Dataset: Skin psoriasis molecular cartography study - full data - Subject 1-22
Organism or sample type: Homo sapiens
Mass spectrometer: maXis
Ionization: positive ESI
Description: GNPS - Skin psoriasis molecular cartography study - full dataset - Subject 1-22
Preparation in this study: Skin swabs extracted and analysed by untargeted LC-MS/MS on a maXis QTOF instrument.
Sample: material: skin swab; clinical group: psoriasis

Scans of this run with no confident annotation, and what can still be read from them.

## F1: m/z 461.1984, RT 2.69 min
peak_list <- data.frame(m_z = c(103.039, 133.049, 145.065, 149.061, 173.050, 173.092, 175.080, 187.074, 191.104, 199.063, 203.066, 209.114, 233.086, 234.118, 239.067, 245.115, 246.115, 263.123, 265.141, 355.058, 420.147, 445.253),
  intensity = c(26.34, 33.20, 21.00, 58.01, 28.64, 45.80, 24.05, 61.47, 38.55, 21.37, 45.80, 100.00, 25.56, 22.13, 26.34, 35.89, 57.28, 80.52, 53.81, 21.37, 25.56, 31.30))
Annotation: Composition C21H33O11+; not identified further. A better scan would help confirm this. Much of the strong signal is not assigned to this ion.

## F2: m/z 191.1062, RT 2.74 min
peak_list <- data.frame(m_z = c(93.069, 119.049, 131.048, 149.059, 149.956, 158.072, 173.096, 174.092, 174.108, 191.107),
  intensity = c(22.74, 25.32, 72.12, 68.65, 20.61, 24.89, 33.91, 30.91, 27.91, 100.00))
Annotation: Composition C12H15O2+; not identified further. Estimated probability 1.00.
Peak assignments: 191.107 C12H15O2+ precursor; 173.096 C12H13O+ loss of H2O; 158.072 C11H10O+•; 149.059 C9H9O2+ loss of C3H6; 119.049 C8H7O+ loss of C4H8O; 93.069 C7H9+ loss of C5H6O2

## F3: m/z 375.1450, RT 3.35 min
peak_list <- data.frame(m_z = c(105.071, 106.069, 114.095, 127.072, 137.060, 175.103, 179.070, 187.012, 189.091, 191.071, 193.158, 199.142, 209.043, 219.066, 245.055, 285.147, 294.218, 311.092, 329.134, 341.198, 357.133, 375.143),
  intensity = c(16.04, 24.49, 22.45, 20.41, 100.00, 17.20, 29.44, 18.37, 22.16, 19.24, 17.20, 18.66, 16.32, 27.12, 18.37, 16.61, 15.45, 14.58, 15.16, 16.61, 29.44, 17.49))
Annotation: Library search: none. No confident formula. Mass differences fit H2O to 357.133.

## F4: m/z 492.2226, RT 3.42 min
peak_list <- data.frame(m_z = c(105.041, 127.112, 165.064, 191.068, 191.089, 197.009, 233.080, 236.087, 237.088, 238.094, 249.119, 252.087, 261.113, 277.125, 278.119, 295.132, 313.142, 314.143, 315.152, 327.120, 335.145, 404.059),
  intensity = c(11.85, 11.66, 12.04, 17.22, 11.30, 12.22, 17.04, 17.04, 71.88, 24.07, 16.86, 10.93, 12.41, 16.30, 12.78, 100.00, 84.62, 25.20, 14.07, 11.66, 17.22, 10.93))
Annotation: Best ion formula, uncertain: C25H34NO9+. Estimated probability 0.57.
Peak assignments: 313.142 C19H21O4+ loss of C6H13NO5; 295.132 C19H19O3+ loss of C6H15NO6; 261.113 C15H17O4+; 252.087 C12H14NO5+; 233.080 C13H13O4+; 197.009 C8H5O6+; 127.112 C8H15O+

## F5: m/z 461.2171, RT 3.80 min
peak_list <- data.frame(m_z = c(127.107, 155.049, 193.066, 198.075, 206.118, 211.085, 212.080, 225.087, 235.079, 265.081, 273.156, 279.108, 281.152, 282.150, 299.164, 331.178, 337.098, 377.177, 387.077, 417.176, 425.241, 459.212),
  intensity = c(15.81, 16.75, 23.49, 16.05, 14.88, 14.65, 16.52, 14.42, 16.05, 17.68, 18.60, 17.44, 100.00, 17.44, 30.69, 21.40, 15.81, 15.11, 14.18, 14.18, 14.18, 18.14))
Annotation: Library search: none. No confident formula. Mass differences fit HCl to 425.241, C6H10O5 to 299.164, C6H12O6 to 281.152.

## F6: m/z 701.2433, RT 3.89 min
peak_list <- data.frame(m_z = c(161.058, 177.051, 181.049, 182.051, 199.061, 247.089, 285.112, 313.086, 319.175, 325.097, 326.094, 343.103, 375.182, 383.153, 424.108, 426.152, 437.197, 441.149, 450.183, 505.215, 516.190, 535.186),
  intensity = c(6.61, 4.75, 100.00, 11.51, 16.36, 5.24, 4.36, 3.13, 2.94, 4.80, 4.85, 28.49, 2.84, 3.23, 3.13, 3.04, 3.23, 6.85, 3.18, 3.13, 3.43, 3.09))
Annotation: Ion C35H41O15+, likely [M+H]+ of C35H40O15; structure open. Estimated probability 0.76.
Structure candidates for C35H40O15 [M+H]+, most likely first: COc1cc(C2OCC3C(c4ccc(OC5OC(COC(=O)c6cc(OC)c(O)c(OC)c6)C(O)C(O)C5O)c(OC)c4)OCC23)ccc1O (in silico), p=19%; something else, p=81%
Peak assignments: 343.103 C15H19O9+; 285.112 C17H17O4+; 199.061 C9H11O5+; 181.049 C9H9O4+; 161.058 C10H9O2+

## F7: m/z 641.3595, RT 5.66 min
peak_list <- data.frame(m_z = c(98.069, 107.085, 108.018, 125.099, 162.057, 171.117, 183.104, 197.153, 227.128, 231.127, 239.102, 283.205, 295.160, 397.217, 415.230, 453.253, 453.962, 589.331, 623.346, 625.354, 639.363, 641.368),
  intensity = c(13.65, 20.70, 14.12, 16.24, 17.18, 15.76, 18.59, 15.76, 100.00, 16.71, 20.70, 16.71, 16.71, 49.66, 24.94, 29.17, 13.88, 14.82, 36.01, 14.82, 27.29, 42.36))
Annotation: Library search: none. Ranked ion formulas (unconfirmed): C36H53N2O6S+ (82% of fragment height). Mass differences fit H2O to 623.346. Low-mass fragments fit 171.117 C13H15+.
